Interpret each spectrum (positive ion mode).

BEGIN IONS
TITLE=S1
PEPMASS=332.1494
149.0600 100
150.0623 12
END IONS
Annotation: Composition C18H22NO5+; not identified further. A better scan would help confirm this. (p = 0.94). Retention time: 6.1 min.
Peak assignments: 149.0600 C9H9O2+

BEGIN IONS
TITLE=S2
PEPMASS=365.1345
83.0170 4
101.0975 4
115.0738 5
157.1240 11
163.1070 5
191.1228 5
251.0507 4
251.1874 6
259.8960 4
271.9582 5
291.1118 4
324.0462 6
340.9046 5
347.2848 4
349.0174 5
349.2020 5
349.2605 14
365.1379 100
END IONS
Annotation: Composition C20H22NaO5+; not identified further. Another ion of the same compound would help confirm this. Retention time: 6.1 min.

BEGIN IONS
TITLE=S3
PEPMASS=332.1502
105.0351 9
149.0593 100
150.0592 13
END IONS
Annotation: Composition C18H22NO5+; not identified further. A better scan would help confirm this. (p = 0.92). Retention time: 6.1 min.
Peak assignments: 149.0593 C9H9O2+

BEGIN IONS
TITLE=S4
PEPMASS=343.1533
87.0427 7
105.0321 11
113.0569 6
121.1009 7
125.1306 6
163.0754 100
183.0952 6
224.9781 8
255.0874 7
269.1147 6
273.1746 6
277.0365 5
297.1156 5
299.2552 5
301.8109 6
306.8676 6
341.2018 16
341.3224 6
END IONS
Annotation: [M+H]+ of C20H22O5; best candidate, uncertain: Di(propylene glycol) dibenzoate, CC(COCC(C)OC(=O)c1ccccc1)OC(=O)c1ccccc1. (p = 0.60). Retention time: 6.2 min.
Chance of each structure for C20H22O5 [M+H]+: Di(propylene glycol) dibenzoate, CC(COCC(C)OC(=O)c1ccccc1)OC(=O)c1ccccc1 (60%); 2-(2-benzoyloxypropoxy)propyl benzoate, CC(COC(=O)c1ccccc1)OCC(C)OC(=O)c1ccccc1 (5%); something else (35%)
Peak assignments: 105.0321 C7H5O+; 121.1009 C9H13+; 163.0754 C10H11O2+

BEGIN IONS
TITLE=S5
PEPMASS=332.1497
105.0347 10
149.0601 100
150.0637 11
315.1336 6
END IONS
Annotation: Best ion formula, uncertain: C18H22NO5+. A better scan would help confirm this. (p = 0.78). Retention time: 6.2 min.
Peak assignments: 149.0601 C9H9O2+

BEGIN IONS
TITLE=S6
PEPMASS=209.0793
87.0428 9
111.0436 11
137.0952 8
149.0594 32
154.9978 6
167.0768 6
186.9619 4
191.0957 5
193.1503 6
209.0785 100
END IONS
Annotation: Precursor loses C2H4O2 to 149.0594. Low-mass fragments fit 87.0428 C4H7O2+. Formula candidates: C11H13O4+ (56% of fragment height). Retention time: 6.2 min.

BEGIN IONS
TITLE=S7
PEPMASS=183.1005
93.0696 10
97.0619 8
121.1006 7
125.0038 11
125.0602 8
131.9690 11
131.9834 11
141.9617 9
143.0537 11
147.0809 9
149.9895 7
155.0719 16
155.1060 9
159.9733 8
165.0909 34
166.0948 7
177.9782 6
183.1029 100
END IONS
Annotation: Best ion formula, uncertain: C10H15O3+. Retention time: 6.3 min.

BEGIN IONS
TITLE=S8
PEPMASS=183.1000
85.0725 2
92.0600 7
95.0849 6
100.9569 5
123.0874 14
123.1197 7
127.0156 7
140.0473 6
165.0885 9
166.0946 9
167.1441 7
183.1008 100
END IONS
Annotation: Precursor loses H2O to 165.0885. Retention time: 6.5 min.

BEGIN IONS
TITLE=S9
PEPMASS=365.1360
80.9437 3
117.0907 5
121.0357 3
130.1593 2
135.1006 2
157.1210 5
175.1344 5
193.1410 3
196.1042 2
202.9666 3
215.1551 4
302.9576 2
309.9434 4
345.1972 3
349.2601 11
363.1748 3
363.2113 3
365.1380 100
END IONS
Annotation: Low-mass fragments fit 135.1006 C6H15O3+, 130.1593 C8H20N+. Retention time: 6.6 min.

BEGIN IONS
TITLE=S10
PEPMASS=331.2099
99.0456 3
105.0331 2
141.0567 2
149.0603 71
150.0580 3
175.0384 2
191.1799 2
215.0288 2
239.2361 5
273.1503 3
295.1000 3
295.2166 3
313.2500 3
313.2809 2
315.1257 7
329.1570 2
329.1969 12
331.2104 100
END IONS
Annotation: Formula candidates: C17H31O6+ (44% of fragment height). Retention time: 6.7 min.

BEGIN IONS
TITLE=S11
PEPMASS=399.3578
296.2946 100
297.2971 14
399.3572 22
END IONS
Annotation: Likely pendecamaine, CCCCCCCCCCCCCCCC(=O)NCCC[N+](C)(C)CC(=O)[O-] or a close isomer (C23H46N2O3, [M+H]+). Class: Carboxylic acids and derivatives. (p = 0.78). Retention time: 6.8 min.
Chance of each structure for C23H46N2O3 [M+H]+: pendecamaine, CCCCCCCCCCCCCCCC(=O)NCCC[N+](C)(C)CC(=O)[O-] (78%); something else (22%)
Peak assignments: 296.2946 C19H38NO+; 399.3572 C23H47N2O3+ (precursor)

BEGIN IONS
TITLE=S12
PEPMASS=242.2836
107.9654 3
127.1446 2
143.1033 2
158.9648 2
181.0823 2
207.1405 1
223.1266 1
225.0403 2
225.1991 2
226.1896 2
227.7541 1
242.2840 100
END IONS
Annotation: Best ion formula, uncertain: C16H36N+. Retention time: 6.8 min.

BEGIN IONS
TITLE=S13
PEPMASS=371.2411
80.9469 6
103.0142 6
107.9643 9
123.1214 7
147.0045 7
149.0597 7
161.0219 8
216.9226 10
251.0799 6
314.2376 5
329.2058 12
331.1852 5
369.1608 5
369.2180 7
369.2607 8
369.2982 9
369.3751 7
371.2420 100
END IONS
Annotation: Best ion formula, uncertain: C18H36NaO6+. Another ion of the same compound would help confirm this. Retention time: 6.9 min.

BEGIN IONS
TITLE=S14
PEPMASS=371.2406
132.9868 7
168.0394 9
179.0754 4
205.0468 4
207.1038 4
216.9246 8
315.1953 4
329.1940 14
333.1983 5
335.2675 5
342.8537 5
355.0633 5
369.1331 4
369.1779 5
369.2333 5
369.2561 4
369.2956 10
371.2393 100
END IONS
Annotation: Best ion formula, uncertain: C18H36NaO6+. Retention time: 7.3 min.

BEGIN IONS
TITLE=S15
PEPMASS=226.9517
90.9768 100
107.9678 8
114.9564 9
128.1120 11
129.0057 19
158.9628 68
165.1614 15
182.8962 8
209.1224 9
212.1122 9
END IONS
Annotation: Reads as inorganic or metal-containing ion. A better scan would help confirm this. (p = 0.75). Retention time: 7.4 min.

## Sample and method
Mass spectrometer: maXis
Study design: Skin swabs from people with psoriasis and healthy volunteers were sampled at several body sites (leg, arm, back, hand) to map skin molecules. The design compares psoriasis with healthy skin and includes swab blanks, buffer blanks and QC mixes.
Sample: run type: blank
Study: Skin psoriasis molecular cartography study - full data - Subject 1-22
Keywords: Skin, Psoriasis
MassIVE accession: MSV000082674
